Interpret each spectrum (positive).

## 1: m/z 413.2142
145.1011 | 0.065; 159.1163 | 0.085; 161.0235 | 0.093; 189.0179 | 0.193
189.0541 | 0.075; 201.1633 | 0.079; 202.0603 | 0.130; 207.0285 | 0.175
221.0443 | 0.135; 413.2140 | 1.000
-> Small ions: 145.1011 C11H13+. Ranked ion formulas (unconfirmed): C19H34NaO8+ (score 0.26, explains 74%). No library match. RT 233 s.

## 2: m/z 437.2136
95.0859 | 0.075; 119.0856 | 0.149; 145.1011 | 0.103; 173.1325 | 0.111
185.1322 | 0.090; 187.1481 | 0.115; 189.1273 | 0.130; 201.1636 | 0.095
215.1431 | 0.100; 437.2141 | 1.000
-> C21H34NaO8+; most likely C21H34O8 as [M+Na]+. No structure assigned. A better scan would help confirm this. RT 230 s.
Peaks:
437.2141: C21H34NaO8+ (precursor)
215.1431: C15H19O+
201.1636: C15H21+
189.1273: C13H17O+
187.1481: C14H19+
185.1322: C14H17+
173.1325: C13H17+
145.1011: C11H13+
119.0856: C9H11+
95.0859: C7H11+

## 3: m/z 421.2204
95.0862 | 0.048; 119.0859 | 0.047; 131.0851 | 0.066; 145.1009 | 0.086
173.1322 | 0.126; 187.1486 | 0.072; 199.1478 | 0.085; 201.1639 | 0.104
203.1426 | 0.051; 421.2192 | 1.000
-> Ion formula probably C21H34NaO7+. This ion alone may not settle the call. RT 230 s.
Peaks:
421.2192: C21H34NaO7+ (precursor)
203.1426: C14H19O+
201.1639: C15H21+
199.1478: C15H19+
187.1486: C14H19+
173.1322: C13H17+
145.1009: C11H13+
131.0851: C10H11+
119.0859: C9H11+
95.0862: C7H11+

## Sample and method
Sample origin: Stachytarpheta cayennensis
Mass spectrometer: Q Exactive
Preparation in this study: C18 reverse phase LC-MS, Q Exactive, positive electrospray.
Sample metadata: material: plant; method: C18 reverse phase, positive mode, Q Exactive; latitude and longitude as deposited: 21.62 N, 158.01 W; extract: methanol-water (4:1)
Dataset: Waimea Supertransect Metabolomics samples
